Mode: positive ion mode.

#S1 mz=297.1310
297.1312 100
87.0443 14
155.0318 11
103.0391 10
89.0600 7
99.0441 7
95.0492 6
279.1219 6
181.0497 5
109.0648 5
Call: C13H22NaO6+; most likely C13H22O6 as [M+Na]+. No structure assigned. Retention time: 1.8 min.
Assigned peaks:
  297.1312 C13H22NaO6+ precursor
  279.1219 C13H20NaO5+
  155.0318 C5H8NaO4+
  109.0648 C7H9O+
  103.0391 C4H7O3+
  99.0441 C5H7O2+
  95.0492 C6H7O+
  89.0600 C4H9O2+
  87.0443 C4H7O2+

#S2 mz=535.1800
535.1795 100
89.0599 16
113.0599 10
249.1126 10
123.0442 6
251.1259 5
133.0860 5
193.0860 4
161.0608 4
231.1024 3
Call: Tentative composition C24H32NaO12+. A better scan would help confirm this. Retention time: 1.8 min.
Assigned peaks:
  535.1795 C24H32NaO12+ precursor
  251.1259 C12H20NaO4+
  249.1126 C14H17O4+
  231.1024 C14H15O3+
  193.0860 C11H13O3+
  161.0608 C10H9O2+
  133.0860 C6H13O3+
  123.0442 C7H7O2+
  113.0599 C6H9O2+
  89.0599 C4H9O2+

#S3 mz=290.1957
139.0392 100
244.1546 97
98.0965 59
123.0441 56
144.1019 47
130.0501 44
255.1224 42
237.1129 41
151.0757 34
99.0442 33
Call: Tentative composition C14H28NO5+. This ion alone may not settle the call. Retention time: 1.8 min.
Assigned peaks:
  244.1546 C12H22NO4+
  151.0757 C9H11O2+
  144.1019 C7H14NO2+
  139.0392 C7H7O3+
  130.0501 C5H8NO3+
  123.0441 C7H7O2+
  99.0442 C5H7O2+
  98.0965 C6H12N+

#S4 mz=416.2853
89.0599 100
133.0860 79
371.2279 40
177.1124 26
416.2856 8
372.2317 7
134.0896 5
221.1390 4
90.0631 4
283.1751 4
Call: C18H42NO9+; most likely C18H38O9 as [M+NH4]+. No structure assigned. Retention time: 1.8 min.
Assigned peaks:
  416.2856 C18H42NO9+ precursor
  371.2279 C16H35O9+
  283.1751 C12H27O7+
  221.1390 C10H21O5+
  177.1124 C8H17O4+
  133.0860 C6H13O3+
  89.0599 C4H9O2+
Possible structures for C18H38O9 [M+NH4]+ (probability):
  3,6,9,12,15,18,21,24-octaoxahexacosan-1-ol, CCOCCOCCOCCOCCOCCOCCOCCOCCO: 41%
  something else: 59%

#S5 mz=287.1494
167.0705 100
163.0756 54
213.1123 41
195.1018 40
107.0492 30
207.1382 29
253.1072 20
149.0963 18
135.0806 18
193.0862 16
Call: C14H23O6+; most likely C14H22O6 as [M+H]+. No structure assigned. Retention time: 1.8 min.
Assigned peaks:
  253.1072 C13H17O5+
  213.1123 C11H17O4+
  207.1382 C13H19O2+
  195.1018 C11H15O3+
  193.0862 C11H13O3+
  167.0705 C9H11O3+
  149.0963 C10H13O+
  135.0806 C9H11O+
  107.0492 C7H7O+
Possible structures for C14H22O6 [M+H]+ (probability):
  COc1cc(CCCO)cc(OC)c1OC(CO)CO: 13%
  something else: 87%

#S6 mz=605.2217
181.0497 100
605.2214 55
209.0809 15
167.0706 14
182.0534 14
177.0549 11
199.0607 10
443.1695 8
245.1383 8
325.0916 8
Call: C28H38NaO13+; most likely C28H38O13 as [M+Na]+. No structure assigned. A better scan would help confirm this. Retention time: 1.9 min.
Assigned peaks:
  605.2214 C28H38NaO13+ precursor
  245.1383 C12H21O5+
  209.0809 C11H13O4+
  199.0607 C9H11O5+
  181.0497 C9H9O4+
  177.0549 C10H9O3+
  167.0706 C9H11O3+
Possible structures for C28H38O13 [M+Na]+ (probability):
  Lyoniresinol 9'-glucoside, COc1cc(C2c3c(cc(OC)c(O)c3OC)CC(CO)C2COC2OC(CO)C(O)C(O)C2O)cc(OC)c1O: 17%
  COc1cc(CC2COC(c3cc(OC)c(O)c(OC)c3)C2COC2OC(CO)C(O)C(O)C2O)cc(OC)c1O: 7%
  Lyoniresinol 9-glucoside, COc1cc(C2c3c(cc(OC)c(O)c3OC)CC(COC3OC(CO)C(O)C(O)C3O)C2CO)cc(OC)c1O: 3%
  something else: 73%

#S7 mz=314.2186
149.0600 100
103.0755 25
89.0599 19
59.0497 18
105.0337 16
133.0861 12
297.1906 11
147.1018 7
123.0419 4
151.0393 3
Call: [M+NH4]+ of C13H28O7, probably hexaethylene glycol monomethyl ether, COCCOCCOCCOCCOCCOCCO. Retention time: 1.9 min.
Assigned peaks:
  297.1906 C13H29O7+
  149.0600 C9H9O2+
  147.1018 C7H15O3+ from *CCOCCOCCOC
  133.0861 C6H13O3+
  105.0337 C7H5O+
  103.0755 C5H11O2+ from *CCOCCOC
  89.0599 C4H9O2+
  59.0497 C3H7O+
Possible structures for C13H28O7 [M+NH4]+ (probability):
  hexaethylene glycol monomethyl ether, COCCOCCOCCOCCOCCOCCO: 71%
  something else: 29%

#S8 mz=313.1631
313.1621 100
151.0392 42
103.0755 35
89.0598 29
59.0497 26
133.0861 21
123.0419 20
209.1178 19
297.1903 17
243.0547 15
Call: C14H26NaO6+; most likely C14H26O6 as [M+Na]+. No structure assigned. Retention time: 1.9 min.
Assigned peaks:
  313.1621 C14H26NaO6+ precursor
  209.1178 C12H17O3+
  151.0392 C8H7O3+
  133.0861 C6H13O3+
  123.0419 C5H8NaO2+
  103.0755 C5H11O2+
  89.0598 C4H9O2+
  59.0497 C3H7O+

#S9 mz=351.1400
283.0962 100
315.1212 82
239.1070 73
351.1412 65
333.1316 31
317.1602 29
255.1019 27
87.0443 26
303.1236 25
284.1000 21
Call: Candidate ion formulas, none certain: C16H24NaO7+ (score 0.13, explains 69%). By mass alone: 87.0443 C4H7O2+. Retention time: 1.9 min.

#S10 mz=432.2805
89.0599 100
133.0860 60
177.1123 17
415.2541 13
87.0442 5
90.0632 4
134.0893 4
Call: [M+NH4]+ of C18H38O10, probably Nonaethylene glycol, OCCOCCOCCOCCOCCOCCOCCOCCOCCO. Retention time: 1.9 min.
Assigned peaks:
  415.2541 C18H39O10+
  177.1123 C8H17O4+ from *CCOCCOCCOCCO
  133.0860 C6H13O3+ from *CCOCCOCCO
  89.0599 C4H9O2+ from *CCOCCO
  87.0442 C4H7O2+
Possible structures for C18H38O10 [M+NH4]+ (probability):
  Nonaethylene glycol, OCCOCCOCCOCCOCCOCCOCCOCCOCCO: 88%
  something else: 12%

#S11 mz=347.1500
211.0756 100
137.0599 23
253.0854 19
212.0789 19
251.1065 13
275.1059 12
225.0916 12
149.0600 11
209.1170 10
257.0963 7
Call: Tentative composition C19H23O6+. Retention time: 1.9 min.
Assigned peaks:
  275.1059 C19H15O2+
  257.0963 C19H13O+
  253.0854 C16H13O3+
  251.1065 C17H15O2+
  225.0916 C15H13O2+
  211.0756 C14H11O2+
  209.1170 C12H17O3+
  149.0600 C9H9O2+
  137.0599 C8H9O2+
Possible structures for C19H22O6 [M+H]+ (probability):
  Oc1ccc2cc1-c1cc(ccc1O)CC(O)C(O)CC(O)C(O)C2: 30%
  Oc1ccc2cc1-c1cc(ccc1O)CC(O)C(O)C(O)CC(O)C2: 7%
  CC1CC(=O)C2C(C1)CC(O)C1(O)C(O)c3c(O)cccc3C(=O)C21: 5%
  something else: 58%

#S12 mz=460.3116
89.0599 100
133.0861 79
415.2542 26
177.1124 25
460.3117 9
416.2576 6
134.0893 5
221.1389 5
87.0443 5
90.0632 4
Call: Tentatively PEG-10EO, CCOCCOCCOCCOCCOCCOCCOCCOCCOCCO (C20H42O10, [M+NH4]+). Retention time: 1.9 min.
Assigned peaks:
  460.3117 C20H46NO10+ precursor
  415.2542 C18H39O10+
  221.1389 C10H21O5+
  177.1124 C8H17O4+
  133.0861 C6H13O3+
  89.0599 C4H9O2+
  87.0443 C4H7O2+
Possible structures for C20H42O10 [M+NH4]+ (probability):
  PEG-10EO, CCOCCOCCOCCOCCOCCOCCOCCOCCOCCO: 55%
  something else: 45%

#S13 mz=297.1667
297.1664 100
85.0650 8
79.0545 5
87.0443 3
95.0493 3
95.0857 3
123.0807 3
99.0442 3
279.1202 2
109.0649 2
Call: Tentative composition C14H26NaO5+. Retention time: 1.9 min.
Assigned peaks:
  297.1664 C14H26NaO5+ precursor
  123.0807 C8H11O+
  109.0649 C7H9O+
  99.0442 C5H7O2+
  95.0857 C7H11+
  95.0493 C6H7O+
  87.0443 C4H7O2+
  85.0650 C5H9O+
  79.0545 C6H7+

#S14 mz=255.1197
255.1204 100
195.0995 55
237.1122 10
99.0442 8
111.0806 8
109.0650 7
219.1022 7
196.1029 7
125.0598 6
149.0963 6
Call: Tentative composition C11H20NaO5+. Retention time: 1.9 min.
Assigned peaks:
  255.1204 C11H20NaO5+ precursor
  195.0995 C9H16NaO3+
  149.0963 C10H13O+
  125.0598 C7H9O2+
  111.0806 C7H11O+
  109.0650 C7H9O+
  99.0442 C5H7O2+

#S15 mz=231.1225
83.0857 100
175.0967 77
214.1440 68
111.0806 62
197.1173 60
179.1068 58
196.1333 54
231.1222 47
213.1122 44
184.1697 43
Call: C11H19O5+; most likely C11H18O5 as [M+H]+. No structure assigned. Retention time: 1.9 min.
Assigned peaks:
  231.1222 C11H19O5+ precursor
  213.1122 C11H17O4+
  175.0967 C8H15O4+
  111.0806 C7H11O+
  83.0857 C6H11+
Possible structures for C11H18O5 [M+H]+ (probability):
  8-(oxiran-2-ylmethoxy)-8-oxooctanoic acid, O=C(O)CCCCCCC(=O)OCC1CO1: 29%
  something else: 71%

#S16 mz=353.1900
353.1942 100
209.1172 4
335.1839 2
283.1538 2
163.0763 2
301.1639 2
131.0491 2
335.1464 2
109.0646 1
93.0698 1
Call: By mass alone: 93.0698 C7H9+. Retention time: 1.9 min.

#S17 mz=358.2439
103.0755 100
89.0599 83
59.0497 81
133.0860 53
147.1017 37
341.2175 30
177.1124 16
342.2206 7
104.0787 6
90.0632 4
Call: [M+NH4]+ of C15H32O8, probably COCCOCCOCCOCCOCCOCCOCCO. Retention time: 1.9 min.
Assigned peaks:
  341.2175 C15H33O8+
  177.1124 C8H17O4+
  147.1017 C7H15O3+ from *CCOCCOCCOC
  133.0860 C6H13O3+
  103.0755 C5H11O2+ from *CCOCCOC
  89.0599 C4H9O2+
  59.0497 C3H7O+
Possible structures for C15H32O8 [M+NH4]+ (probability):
  COCCOCCOCCOCCOCCOCCOCCO: 75%
  something else: 25%

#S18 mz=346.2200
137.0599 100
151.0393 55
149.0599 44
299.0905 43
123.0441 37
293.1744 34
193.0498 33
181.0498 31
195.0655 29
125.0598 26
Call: Likely calcium adduct ion: CaC12H35N4O3Na+. Retention time: 2.0 min.

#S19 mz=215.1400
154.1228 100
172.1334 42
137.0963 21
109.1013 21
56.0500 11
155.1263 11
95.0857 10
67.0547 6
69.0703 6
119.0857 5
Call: [M+H]+ of C10H18N2O3, probably Dethiobiotin, CC1NC(=O)NC1CCCCCC(=O)O. Retention time: 2.0 min.
Assigned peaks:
  172.1334 C9H18NO2+
  154.1228 C9H16NO+
  137.0963 C9H13O+
  119.0857 C9H11+
  109.1013 C8H13+
  95.0857 C7H11+
  69.0703 C5H9+
  67.0547 C5H7+
  56.0500 C3H6N+
Possible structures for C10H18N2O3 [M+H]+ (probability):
  Dethiobiotin, CC1NC(=O)NC1CCCCCC(=O)O: 78%
  something else: 22%

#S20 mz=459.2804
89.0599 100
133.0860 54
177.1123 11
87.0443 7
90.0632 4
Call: [M+H]+ of C20H42O11, probably decaethylene glycol, OCCOCCOCCOCCOCCOCCOCCOCCOCCOCCO. Retention time: 2.0 min.
Assigned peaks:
  177.1123 C8H17O4+ from *CCOCCOCCOCCO
  133.0860 C6H13O3+ from *CCOCCOCCO
  89.0599 C4H9O2+ from *CCOCCO
  87.0443 C4H7O2+
Possible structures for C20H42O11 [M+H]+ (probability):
  decaethylene glycol, OCCOCCOCCOCCOCCOCCOCCOCCOCCOCCO: 78%
  something else: 22%

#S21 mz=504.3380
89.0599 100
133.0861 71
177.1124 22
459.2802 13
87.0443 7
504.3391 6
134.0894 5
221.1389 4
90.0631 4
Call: Tentatively CCOCCOCCOCCOCCOCCOCCOCCOCCOCCOCCO (C22H46O11, [M+NH4]+). Retention time: 2.0 min.
Assigned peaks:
  504.3391 C22H50NO11+ precursor
  459.2802 C20H43O11+
  177.1124 C8H17O4+
  133.0861 C6H13O3+
  89.0599 C4H9O2+
  87.0443 C4H7O2+
Possible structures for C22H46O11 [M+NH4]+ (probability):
  CCOCCOCCOCCOCCOCCOCCOCCOCCOCCOCCO: 64%
  OCCOCCOCCOCCOCCCCOCCOCCOCCOCCOCCO: 3%
  something else: 33%

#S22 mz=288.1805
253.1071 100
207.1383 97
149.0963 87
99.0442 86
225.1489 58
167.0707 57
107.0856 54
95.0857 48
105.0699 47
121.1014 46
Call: Ion formula C14H26NO5+; adduct and structure open. Retention time: 2.0 min.
Assigned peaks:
  225.1489 C13H21O3+
  207.1383 C13H19O2+
  149.0963 C10H13O+
  121.1014 C9H13+
  107.0856 C8H11+
  105.0699 C8H9+
  99.0442 C5H7O2+
  95.0857 C7H11+

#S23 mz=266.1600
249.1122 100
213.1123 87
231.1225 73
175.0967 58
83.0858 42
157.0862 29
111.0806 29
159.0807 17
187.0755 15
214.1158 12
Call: Ion formula C11H24NO6+; adduct and structure open. Retention time: 2.0 min.
Assigned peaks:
  231.1225 C11H19O5+
  213.1123 C11H17O4+
  175.0967 C8H15O4+
  157.0862 C8H13O3+
  111.0806 C7H11O+
  83.0858 C6H11+

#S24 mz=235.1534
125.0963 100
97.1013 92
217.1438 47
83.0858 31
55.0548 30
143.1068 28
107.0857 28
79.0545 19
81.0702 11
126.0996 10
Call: Tentatively the lipid MG 8:0;O (C11H22O5, [M+H]+). Retention time: 2.0 min.
Assigned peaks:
  217.1438 C11H21O4+
  143.1068 C8H15O2+
  125.0963 C8H13O+
  107.0857 C8H11+
  97.1013 C7H13+
  83.0858 C6H11+
  81.0702 C6H9+
  79.0545 C6H7+
  55.0548 C4H7+

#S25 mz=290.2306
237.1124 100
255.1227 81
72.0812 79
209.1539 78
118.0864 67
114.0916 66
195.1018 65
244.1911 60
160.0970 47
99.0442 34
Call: By mass alone: 72.0812 C4H10N+. Retention time: 2.0 min.

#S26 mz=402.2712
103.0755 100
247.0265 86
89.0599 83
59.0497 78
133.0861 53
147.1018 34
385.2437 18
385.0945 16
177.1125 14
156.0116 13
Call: Tentatively COCCOCCOCCOCCOCCOCCOCCOCCO (C17H36O9, [M+NH4]+). A better scan would help confirm this. Retention time: 2.0 min.
Assigned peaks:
  385.2437 C17H37O9+
  177.1125 C8H17O4+
  147.1018 C7H15O3+
  133.0861 C6H13O3+
  103.0755 C5H11O2+
  89.0599 C4H9O2+
  59.0497 C3H7O+
Possible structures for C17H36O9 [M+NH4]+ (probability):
  COCCOCCOCCOCCOCCOCCOCCOCCO: 67%
  something else: 33%

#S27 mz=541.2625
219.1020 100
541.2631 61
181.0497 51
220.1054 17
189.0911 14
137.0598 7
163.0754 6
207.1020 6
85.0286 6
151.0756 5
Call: [M+K]+ of C22H46O12, probably undecaethylene glycol, OCCOCCOCCOCCOCCOCCOCCOCCOCCOCCOCCO. This ion alone may not settle the call. Retention time: 2.0 min.
Assigned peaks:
  541.2631 C22H46KO12+ precursor
  219.1020 C13H15O3+
  207.1020 C12H15O3+
  189.0911 C12H13O2+
  181.0497 C9H9O4+
  163.0754 C10H11O2+
  151.0756 C9H11O2+
  137.0598 C8H9O2+
  85.0286 C4H5O2+

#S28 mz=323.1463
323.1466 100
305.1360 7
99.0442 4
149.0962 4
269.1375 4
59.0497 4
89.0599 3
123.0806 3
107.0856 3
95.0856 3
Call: Tentative composition C15H24NaO6+. Retention time: 2.1 min.
Assigned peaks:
  323.1466 C15H24NaO6+ precursor
  305.1360 C15H22NaO5+
  149.0962 C10H13O+
  123.0806 C8H11O+
  107.0856 C8H11+
  99.0442 C5H7O2+
  95.0856 C7H11+
  89.0599 C4H9O2+
  59.0497 C3H7O+

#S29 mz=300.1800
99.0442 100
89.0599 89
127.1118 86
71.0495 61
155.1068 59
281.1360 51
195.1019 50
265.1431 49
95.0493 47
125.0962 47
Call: Tentative composition C15H26NO5+. Retention time: 2.1 min.
Assigned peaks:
  265.1431 C15H21O4+
  195.1019 C11H15O3+
  155.1068 C9H15O2+
  127.1118 C8H15O+
  125.0962 C8H13O+
  99.0442 C5H7O2+
  95.0493 C6H7O+
  89.0599 C4H9O2+
  71.0495 C4H7O+

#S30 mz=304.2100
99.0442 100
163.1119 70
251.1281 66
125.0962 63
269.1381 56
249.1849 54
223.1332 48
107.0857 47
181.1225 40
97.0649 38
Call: Tentative composition C15H30NO5+. A better scan would help confirm this. Retention time: 2.1 min.
Assigned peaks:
  223.1332 C13H19O3+
  163.1119 C11H15O+
  125.0962 C8H13O+
  107.0857 C8H11+
  99.0442 C5H7O2+
  97.0649 C6H9O+

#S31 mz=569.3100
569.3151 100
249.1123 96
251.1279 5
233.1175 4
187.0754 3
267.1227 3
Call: Candidate ion formulas, none certain: C33H45O8+ (score 0.54, explains 100%); C26H50O11P+ (score 0.25, explains 100%); C31H46NaO8+ (score 0.09, explains 100%). Top candidate: [M+H]+ of C33H44O8. Under C33H45O8+: peaks explained: 251.1279 C14H19O4+, 249.1123 C14H17O4+, 233.1175 C14H17O3+. Retention time: 2.1 min.

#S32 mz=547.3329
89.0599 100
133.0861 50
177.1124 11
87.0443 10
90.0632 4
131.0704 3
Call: [M+H]+ of C24H50O13, probably dodecaethylene glycol, OCCOCCOCCOCCOCCOCCOCCOCCOCCOCCOCCOCCO. Class: Organooxygen compounds. Retention time: 2.1 min.
Assigned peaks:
  177.1124 C8H17O4+ from *CCOCCOCCOCCO
  133.0861 C6H13O3+ from *CCOCCOCCO
  89.0599 C4H9O2+ from *CCOCCO
  87.0443 C4H7O2+
Possible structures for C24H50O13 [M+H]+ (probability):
  dodecaethylene glycol, OCCOCCOCCOCCOCCOCCOCCOCCOCCOCCOCCOCCO: 84%
  something else: 16%

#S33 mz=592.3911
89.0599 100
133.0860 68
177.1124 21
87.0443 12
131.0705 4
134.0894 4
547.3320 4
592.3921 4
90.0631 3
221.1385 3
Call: C26H58NO13+; most likely C26H54O13 as [M+NH4]+. No structure assigned. Retention time: 2.1 min.
Assigned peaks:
  592.3921 C26H58NO13+ precursor
  177.1124 C8H17O4+
  133.0860 C6H13O3+
  131.0705 C6H11O3+
  89.0599 C4H9O2+
  87.0443 C4H7O2+
Possible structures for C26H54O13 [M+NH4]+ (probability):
  CCOCCOCCOCCOCCOCCOCCOCCOCCOCCOCCOCCOCCO: 43%
  OCCOCCOCCOCCOCCOCCCCOCCOCCOCCOCCOCCOCCO: 5%
  something else: 52%

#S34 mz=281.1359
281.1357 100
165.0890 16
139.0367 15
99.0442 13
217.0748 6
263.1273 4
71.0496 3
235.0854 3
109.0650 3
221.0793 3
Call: C13H22NaO5+; most likely C13H22O5 as [M+Na]+. No structure assigned. Retention time: 2.1 min.
Assigned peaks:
  281.1357 C13H22NaO5+ precursor
  263.1273 C13H20NaO4+
  221.0793 C10H14NaO4+
  165.0890 C8H14NaO2+
  139.0367 C5H8NaO3+
  109.0650 C7H9O+
  99.0442 C5H7O2+
  71.0496 C4H7O+

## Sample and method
Organism or sample type: Homo sapiens
Acquired on: Q Exactive
Run details: method: C18 reverse phase, positive ESI, Q Exactive; time: day 1; extract: ethanol-water (9:1); material: feces
Accession: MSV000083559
